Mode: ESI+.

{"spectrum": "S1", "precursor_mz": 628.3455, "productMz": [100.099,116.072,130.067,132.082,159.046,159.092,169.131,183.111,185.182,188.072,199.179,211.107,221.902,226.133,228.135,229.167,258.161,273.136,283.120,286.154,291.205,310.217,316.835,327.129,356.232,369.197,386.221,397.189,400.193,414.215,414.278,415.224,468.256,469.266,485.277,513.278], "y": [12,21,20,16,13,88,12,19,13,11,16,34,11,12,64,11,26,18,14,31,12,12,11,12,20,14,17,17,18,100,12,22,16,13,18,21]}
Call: Ion formula probably C31H46N7O7+. Estimated probability 0.54. It comes off at 243 s.

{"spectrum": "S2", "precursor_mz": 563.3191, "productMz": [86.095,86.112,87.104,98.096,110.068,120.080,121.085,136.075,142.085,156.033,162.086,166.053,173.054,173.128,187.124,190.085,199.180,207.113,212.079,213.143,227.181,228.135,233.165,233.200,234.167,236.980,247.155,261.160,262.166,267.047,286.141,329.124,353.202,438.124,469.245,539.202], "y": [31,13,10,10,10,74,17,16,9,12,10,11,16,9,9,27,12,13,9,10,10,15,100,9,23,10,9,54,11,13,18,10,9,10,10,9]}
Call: By mass alone: 120.080 C8H10N+, 98.096 C6H12N+. No formula scored well. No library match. It comes off at 219 s.

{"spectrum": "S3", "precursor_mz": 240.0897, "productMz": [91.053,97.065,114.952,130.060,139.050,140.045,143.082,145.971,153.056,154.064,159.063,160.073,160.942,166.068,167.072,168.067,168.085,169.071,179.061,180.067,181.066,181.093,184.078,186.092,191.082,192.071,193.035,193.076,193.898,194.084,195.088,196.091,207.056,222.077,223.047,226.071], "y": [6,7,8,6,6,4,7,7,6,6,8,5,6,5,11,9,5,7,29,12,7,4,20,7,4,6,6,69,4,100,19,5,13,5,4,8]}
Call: Precursor loses CH2O2 to 194.084. No formula scored well. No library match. It comes off at 274 s.

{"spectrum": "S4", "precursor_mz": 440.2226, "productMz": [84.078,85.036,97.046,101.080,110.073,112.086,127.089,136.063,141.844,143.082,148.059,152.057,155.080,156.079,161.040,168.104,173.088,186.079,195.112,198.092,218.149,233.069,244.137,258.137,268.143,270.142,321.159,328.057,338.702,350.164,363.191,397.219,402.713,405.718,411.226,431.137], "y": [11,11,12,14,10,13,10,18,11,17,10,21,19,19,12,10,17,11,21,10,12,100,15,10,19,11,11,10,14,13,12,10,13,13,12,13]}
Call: Precursor loses HNCO to 397.219. No formula scored well. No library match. It comes off at 166 s.

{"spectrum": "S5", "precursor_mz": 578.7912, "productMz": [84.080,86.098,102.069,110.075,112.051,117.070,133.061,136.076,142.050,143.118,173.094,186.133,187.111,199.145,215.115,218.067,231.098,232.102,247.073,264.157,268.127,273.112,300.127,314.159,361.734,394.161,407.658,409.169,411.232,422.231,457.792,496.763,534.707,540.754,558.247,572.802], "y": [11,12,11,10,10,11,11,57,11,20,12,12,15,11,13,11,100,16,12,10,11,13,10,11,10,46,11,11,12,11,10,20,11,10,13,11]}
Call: By mass alone: 142.050 C6H8NO3+, 136.076 C8H10NO+, 117.070 C9H9+, 84.080 C5H10N+. No formula scored well. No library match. It comes off at 192 s.

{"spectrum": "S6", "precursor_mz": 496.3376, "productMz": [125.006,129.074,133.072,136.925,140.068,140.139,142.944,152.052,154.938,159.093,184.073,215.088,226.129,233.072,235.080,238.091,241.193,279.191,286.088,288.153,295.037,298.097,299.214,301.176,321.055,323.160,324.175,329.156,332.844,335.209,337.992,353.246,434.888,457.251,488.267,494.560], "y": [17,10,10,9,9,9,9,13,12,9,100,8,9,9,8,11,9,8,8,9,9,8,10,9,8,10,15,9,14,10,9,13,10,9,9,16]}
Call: Ion formula C24H51NO7P+; adduct and structure open. This scan alone may not settle the call. Estimated probability 0.92. It comes off at 395 s.

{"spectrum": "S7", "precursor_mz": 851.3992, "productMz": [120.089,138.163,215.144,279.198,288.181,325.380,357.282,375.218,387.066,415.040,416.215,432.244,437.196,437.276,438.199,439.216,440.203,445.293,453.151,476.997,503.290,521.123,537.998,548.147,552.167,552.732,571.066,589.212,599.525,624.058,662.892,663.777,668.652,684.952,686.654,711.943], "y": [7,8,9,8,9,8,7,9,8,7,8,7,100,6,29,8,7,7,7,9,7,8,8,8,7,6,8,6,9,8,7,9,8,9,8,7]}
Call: Ion formula probably C48H60NaO12+. This scan alone may not settle the call. Estimated probability 0.77. It comes off at 373 s.

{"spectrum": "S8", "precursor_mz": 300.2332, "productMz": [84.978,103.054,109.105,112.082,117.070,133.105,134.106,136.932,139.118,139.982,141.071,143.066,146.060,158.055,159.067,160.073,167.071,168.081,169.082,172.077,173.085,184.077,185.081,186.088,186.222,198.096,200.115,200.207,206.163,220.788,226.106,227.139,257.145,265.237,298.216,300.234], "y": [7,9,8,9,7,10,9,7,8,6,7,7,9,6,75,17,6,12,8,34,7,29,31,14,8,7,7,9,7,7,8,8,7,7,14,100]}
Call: By mass alone: 141.071 C11H9+, 117.070 C9H9+, 103.054 C8H7+. No formula scored well. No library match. It comes off at 410 s.

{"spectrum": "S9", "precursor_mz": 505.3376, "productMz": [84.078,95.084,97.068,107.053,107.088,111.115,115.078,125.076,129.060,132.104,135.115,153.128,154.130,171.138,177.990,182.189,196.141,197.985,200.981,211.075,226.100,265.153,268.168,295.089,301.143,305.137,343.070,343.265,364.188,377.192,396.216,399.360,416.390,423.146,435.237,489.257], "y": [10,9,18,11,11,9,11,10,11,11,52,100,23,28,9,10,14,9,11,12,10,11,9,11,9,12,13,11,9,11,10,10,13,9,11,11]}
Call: [M+H]+ of C26H48O9; a weak lead is Rha-C10-C10, CCCCCCCC(CC(=O)O)OC(=O)CC(CCCCCCC)OC1OC(C)C(O)C(O)C1O or something close to it. Much of the strong signal is not assigned to this ion. It comes off at 419 s.

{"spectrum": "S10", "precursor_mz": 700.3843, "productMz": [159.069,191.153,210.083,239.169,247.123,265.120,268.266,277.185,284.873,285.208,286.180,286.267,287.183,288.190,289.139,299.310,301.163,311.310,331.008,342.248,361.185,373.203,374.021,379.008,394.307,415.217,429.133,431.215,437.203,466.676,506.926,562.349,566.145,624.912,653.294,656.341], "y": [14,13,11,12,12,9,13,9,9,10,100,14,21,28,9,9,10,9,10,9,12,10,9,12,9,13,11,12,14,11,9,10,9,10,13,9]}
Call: No formula scored well. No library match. It comes off at 367 s.

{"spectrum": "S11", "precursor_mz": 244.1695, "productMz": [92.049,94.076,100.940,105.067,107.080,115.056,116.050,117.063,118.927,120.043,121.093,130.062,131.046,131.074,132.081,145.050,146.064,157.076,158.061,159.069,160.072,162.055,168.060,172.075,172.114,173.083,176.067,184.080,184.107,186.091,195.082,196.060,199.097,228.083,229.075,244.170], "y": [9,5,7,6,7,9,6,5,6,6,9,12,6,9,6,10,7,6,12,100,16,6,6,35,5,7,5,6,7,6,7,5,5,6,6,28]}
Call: Likely formula C16H21NO ([M+H]+, ion C16H22NO+). Class: Quinolines and derivatives. Estimated probability 0.71. It comes off at 270 s.

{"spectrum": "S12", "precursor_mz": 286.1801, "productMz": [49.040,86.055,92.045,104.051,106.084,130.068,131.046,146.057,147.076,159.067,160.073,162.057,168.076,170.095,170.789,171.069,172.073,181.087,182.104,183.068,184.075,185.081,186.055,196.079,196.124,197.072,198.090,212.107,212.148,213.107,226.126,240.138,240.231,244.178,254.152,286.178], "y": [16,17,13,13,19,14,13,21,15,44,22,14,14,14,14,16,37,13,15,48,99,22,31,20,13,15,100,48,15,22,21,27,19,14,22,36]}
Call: Precursor loses CH4O to 254.152, C2H6O to 240.138. Candidate ion formulas, none certain: C18H24NO2+, score 0.81. If right, neutral C18H23NO2, [M+H]+. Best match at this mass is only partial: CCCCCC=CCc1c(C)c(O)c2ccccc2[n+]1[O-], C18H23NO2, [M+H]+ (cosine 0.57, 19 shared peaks). It comes off at 339 s.

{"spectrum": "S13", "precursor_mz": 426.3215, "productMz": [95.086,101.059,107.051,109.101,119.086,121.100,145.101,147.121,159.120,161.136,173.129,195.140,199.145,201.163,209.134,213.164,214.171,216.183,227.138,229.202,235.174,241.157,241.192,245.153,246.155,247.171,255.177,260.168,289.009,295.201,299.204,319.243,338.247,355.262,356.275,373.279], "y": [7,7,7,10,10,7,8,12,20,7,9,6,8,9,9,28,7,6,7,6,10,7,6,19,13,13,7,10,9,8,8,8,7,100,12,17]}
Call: [M+NH4]+ of C24H40O5; probably cholic acid, CC(CCC(=O)O)C1CCC2C3C(O)CC4CC(O)CCC4(C)C3CC(O)C12C or a near isomer. Class: Steroids and steroid derivatives. Estimated probability 0.77. It comes off at 333 s.
Ranked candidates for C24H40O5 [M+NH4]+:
  Muricholic acid, CC(CCC(=O)O)C1CCC2C3C(O)C(O)C4CC(O)CCC4(C)C3CCC12C (9%)
  cholic acid, CC(CCC(=O)O)C1CCC2C3C(O)CC4CC(O)CCC4(C)C3CC(O)C12C (8%)
  1,3,12-Trihydroxycholan-24-oic acid, CC(CCC(=O)O)C1CCC2C3CCC4CC(O)CC(O)C4(C)C3CC(O)C12C (4%)
  avicholic acid, CC(CCC(=O)O)C1C(O)CC2C3C(O)CC4CC(O)CCC4(C)C3CCC21C (4%)
  1beta,3alpha,7alpha-Trihydroxy-5beta-cholan-24-oic Acid, CC(CCC(=O)O)C1CCC2C3C(O)CC4CC(O)CC(O)C4(C)C3CCC12C (3%)
  none of these (72%)

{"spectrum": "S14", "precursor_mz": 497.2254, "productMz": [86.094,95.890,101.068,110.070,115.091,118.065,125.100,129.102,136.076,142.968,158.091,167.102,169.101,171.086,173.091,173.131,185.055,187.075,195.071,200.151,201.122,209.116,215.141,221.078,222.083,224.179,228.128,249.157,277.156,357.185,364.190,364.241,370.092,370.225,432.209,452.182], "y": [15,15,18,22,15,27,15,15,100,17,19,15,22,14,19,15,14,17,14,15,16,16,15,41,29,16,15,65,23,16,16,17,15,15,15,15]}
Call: By mass alone: 169.101 C13H13+, 118.065 C8H8N+. No formula scored well. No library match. It comes off at 173 s.

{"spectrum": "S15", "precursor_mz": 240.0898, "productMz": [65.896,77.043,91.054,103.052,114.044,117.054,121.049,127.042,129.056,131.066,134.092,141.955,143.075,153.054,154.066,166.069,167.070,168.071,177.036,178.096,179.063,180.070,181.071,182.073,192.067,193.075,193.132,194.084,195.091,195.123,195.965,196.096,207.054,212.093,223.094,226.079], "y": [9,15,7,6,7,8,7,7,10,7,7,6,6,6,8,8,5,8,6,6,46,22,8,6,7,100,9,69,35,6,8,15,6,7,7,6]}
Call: Precursor loses CH2O2 to 194.084. By mass alone: 117.054 C5H9O3+, 91.054 C7H7+. No formula scored well. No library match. It comes off at 210 s.

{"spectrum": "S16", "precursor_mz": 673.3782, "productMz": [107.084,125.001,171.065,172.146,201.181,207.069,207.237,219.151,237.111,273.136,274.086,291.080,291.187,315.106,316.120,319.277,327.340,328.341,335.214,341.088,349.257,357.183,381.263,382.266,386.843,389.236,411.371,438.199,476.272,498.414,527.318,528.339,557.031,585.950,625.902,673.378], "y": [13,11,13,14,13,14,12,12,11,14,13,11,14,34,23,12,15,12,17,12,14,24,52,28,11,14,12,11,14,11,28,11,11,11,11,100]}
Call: Precursor loses C6H10O4 to 527.318. Ion formula probably C32H58NaO13+. Estimated probability 0.57. It comes off at 407 s.
Ranked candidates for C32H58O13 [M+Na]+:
  Rha-Rha-C10-C10, CCCCCCCC(CC(=O)O)OC(=O)CC(CCCCCCC)OC1OC(C)C(O)C(O)C1OC1OC(C)C(O)C(O)C1O (38%)
  none of these (62%)

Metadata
Sample origin: Pseudomonas aeruginosa
Acquired on: maXis
Study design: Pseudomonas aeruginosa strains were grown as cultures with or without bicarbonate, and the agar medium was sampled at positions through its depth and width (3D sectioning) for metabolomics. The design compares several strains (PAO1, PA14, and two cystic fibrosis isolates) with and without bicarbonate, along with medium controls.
This injection: treatment: no bicarbonate (control); strain: PACF09
Dataset: Bicarbonate and Pseudomonas 3D
